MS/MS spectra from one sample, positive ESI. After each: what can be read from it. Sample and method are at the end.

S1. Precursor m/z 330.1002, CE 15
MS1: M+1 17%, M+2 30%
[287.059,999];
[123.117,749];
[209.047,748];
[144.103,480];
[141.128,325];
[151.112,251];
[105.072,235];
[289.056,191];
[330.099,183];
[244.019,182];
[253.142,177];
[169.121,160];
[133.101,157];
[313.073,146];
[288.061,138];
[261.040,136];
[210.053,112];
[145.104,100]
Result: Best ion formula, uncertain: C17H17ClN3O2+. Retention time: 3.2 min.

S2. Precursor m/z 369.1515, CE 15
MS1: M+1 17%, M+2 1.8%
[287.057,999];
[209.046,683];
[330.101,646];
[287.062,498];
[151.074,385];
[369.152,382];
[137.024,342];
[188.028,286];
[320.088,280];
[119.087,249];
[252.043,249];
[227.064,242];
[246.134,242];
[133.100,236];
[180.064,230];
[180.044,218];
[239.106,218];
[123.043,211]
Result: Composition C16H26NaO8+; not identified further. This scan alone may not settle the call. Much of the strong signal is not assigned to this ion. Retention time: 4.1 min.

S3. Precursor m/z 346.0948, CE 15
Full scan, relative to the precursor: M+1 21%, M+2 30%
[209.047,999] C10H10ClN2O+;
[261.042,442] C13H10ClN2O2+;
[346.095,434] C17H17ClN3O3+ (precursor);
[287.057,388] C15H12ClN2O2+;
[260.033,194];
[285.041,167] C15H10ClN2O2+;
[273.041,163] C14H10ClN2O2+;
[210.050,161];
[153.057,157];
[263.038,153] C16H8ClN2+;
[289.054,128];
[244.017,119] C13H7ClNO2+;
[328.086,98] C17H15ClN3O2+;
[275.039,91] C17H8ClN2+;
[262.044,86];
[181.051,67];
[287.040,67];
[245.022,58]
Result: C17H17ClN3O3+; most likely C17H16ClN3O3 as [M+H]+. No structure assigned. Retention time: 5.2 min.

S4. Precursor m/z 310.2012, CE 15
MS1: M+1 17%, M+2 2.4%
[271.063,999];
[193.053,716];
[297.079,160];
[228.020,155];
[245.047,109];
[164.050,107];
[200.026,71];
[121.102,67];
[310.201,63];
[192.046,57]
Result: Best ion formula, uncertain: C17H28NO4+. Much of the strong signal is not assigned to this ion. Retention time: 5.7 min.

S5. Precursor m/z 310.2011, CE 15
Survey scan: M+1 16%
[144.102,999] C7H14NO2+;
[201.880,808];
[310.202,730] C17H28NO4+ (precursor);
[105.070,708] C8H9+;
[160.115,538];
[131.085,443] C10H11+;
[209.876,363];
[295.206,363];
[159.119,330];
[121.102,327] C9H13+;
[155.086,326] C12H11+;
[107.084,325] C8H11+;
[102.035,319] C7H4N+;
[149.097,283] C10H13O+;
[169.102,279] C13H13+;
[109.101,277] C8H13+;
[199.148,277] C15H19+;
[143.085,276] C11H11+
Result: Best ion formula, uncertain: C17H28NO4+. Retention time: 6.3 min.

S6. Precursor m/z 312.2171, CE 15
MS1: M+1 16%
[312.215,999] C17H30NO4+ (precursor);
[144.103,709] C7H14NO2+;
[193.054,569];
[105.071,409] C8H9+;
[157.102,346] C12H13+;
[183.118,339] C14H15+;
[171.116,337] C13H15+;
[253.140,336];
[145.102,324] C11H13+;
[169.101,311] C13H13+;
[143.086,280] C11H11+;
[128.063,276];
[131.086,271] C10H11+;
[119.086,259] C9H11+;
[295.205,247];
[129.071,215] C10H9+;
[109.102,214] C8H13+;
[255.161,199] C14H23O4+
Result: Best ion formula, uncertain: C17H30NO4+. This scan alone may not settle the call. Retention time: 6.6 min.
Structure candidates for C17H29NO4 [M+H]+, most likely first: 0.09 CC(C)=CCCC(C)=CC(=O)OC(CC(=O)[O-])C[N+](C)(C)C; 0.03 COCCN(CCC(=O)OC)C(=O)C1C(C=C(C)C)C1(C)C; 0.88 something else

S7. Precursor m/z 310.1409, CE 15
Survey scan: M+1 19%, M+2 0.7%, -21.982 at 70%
[169.064,999] C12H9O+;
[141.070,989] C11H9+;
[172.876,977];
[204.118,629];
[115.055,600] C9H7+;
[197.059,346] C13H9O2+;
[229.087,345] C14H13O3+;
[103.056,332];
[168.060,231];
[131.047,198] C7H8NaO+;
[275.171,164];
[151.056,158];
[154.079,158];
[172.963,155];
[153.070,152] C12H9+;
[135.080,139] C9H11O+;
[131.052,131];
[250.898,130]
Result: C17H21NNaO3+; most likely C17H21NO3 as [M+Na]+. No structure assigned. This ion alone may not settle the call. Retention time: 7.3 min.

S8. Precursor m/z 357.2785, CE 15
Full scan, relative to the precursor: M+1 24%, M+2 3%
[357.279,999] C24H37O2+ (precursor);
[133.101,681] C10H13+;
[109.102,615] C8H13+;
[261.184,611] C17H25O2+;
[159.116,577] C12H15+;
[145.102,480] C11H13+;
[339.193,471];
[143.086,461] C11H11+;
[199.144,445];
[215.178,429] C16H23+;
[243.212,374] C18H27+;
[147.117,363] C11H15+;
[135.116,363] C10H15+;
[146.105,357];
[241.162,341];
[173.211,308];
[227.181,308] C17H23+;
[281.236,297]
Result: Best ion formula, uncertain: C24H37O2+. Retention time: 7.7 min.

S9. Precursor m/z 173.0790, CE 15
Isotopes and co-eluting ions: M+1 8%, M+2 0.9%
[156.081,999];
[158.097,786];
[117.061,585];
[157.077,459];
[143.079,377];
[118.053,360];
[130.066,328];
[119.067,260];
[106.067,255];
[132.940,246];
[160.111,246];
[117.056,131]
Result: Unassigned. Retention time: 10.0 min.

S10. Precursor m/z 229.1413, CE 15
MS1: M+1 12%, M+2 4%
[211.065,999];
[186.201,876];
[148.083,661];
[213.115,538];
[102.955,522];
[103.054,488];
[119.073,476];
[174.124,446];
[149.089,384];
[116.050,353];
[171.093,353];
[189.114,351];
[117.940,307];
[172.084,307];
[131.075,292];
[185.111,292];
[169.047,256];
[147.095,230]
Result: Unknown. Retention time: 10.6 min.

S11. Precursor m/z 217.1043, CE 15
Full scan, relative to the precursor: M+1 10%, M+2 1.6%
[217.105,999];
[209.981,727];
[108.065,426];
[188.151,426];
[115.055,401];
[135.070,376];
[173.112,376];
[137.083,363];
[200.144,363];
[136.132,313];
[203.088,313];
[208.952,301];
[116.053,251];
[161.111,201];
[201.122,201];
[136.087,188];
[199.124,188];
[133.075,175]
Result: Small ions: 115.055 C9H7+, 108.065 C3H10NO3+. Retention time: 10.6 min.

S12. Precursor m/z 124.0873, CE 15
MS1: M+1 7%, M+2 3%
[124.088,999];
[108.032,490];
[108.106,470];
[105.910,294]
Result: Best ion formula, uncertain: C6H10N3+. Retention time: 10.8 min.

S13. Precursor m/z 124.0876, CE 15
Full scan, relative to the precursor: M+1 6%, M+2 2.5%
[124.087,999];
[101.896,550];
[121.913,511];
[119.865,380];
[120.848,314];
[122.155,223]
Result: Composition C6H10N3+; not identified further. This scan alone may not settle the call. Much of the strong signal is not assigned to this ion. Retention time: 11.1 min.

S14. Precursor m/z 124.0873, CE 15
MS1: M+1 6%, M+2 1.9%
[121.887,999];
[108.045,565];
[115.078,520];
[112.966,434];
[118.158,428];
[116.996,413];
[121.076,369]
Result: Best ion formula, uncertain: C6H10N3+. This scan alone may not settle the call. Much of the strong signal is not assigned to this ion. Retention time: 11.3 min.

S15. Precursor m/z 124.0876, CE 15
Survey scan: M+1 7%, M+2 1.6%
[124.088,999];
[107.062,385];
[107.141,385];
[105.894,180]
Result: Best ion formula, uncertain: C6H10N3+. Retention time: 11.6 min.

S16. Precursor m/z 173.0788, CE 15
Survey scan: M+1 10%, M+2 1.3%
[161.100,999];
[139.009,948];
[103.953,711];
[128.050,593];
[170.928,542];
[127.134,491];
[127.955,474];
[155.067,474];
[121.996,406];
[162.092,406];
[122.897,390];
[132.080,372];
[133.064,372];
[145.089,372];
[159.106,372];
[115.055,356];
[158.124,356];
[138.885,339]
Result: Unassigned. Retention time: 11.8 min.

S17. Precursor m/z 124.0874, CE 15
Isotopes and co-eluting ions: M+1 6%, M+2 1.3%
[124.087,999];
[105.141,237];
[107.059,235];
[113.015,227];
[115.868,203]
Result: Best ion formula, uncertain: C6H10N3+. Retention time: 12.4 min.

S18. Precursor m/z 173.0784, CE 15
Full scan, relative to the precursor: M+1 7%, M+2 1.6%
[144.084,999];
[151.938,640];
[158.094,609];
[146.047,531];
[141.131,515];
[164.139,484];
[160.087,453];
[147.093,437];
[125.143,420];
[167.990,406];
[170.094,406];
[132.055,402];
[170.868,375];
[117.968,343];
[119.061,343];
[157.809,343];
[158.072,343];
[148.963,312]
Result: Not annotated. Retention time: 12.6 min.

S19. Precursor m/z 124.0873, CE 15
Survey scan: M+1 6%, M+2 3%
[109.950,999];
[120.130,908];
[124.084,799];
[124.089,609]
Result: Best ion formula, uncertain: C6H10N3+. This scan alone may not settle the call. Retention time: 12.7 min.

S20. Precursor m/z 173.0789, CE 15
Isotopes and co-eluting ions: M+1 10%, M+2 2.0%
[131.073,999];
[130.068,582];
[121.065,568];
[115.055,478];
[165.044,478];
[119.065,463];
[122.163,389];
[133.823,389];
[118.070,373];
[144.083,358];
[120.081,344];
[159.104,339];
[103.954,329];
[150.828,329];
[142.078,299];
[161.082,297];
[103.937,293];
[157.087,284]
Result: Unknown. Retention time: 12.9 min.

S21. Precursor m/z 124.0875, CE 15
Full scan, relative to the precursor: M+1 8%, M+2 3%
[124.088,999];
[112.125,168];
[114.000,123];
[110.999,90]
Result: Composition C6H10N3+; not identified further. This scan alone may not settle the call. Retention time: 13.0 min.

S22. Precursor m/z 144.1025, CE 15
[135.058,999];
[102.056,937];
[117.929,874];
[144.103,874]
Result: Best ion formula, uncertain: C7H14NO2+. This scan alone may not settle the call. Much of the strong signal is not assigned to this ion. The spectrum may be mixed. Retention time: 13.8 min.

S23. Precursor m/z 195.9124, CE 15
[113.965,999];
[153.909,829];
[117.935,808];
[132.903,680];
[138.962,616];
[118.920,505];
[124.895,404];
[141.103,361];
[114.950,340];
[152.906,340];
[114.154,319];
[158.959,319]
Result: Reads as inorganic or metal-containing ion. This scan alone may not settle the call. Retention time: 13.9 min.

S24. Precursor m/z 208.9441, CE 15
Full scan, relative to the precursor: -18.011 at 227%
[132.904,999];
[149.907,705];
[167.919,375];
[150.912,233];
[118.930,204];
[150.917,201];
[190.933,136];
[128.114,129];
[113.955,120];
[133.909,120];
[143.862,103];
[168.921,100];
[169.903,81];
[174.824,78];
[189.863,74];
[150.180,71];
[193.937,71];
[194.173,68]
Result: Reads as inorganic or metal-containing ion. Retention time: 14.0 min.

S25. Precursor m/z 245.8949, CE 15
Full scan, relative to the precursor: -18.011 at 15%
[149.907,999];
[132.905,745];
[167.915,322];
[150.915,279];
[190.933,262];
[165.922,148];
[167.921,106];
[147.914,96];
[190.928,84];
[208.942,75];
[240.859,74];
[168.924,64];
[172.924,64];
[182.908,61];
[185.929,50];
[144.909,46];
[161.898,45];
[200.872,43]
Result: Reads as inorganic or metal-containing ion. Retention time: 14.1 min.

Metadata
Instrument: Waters SYNAPT G2-S
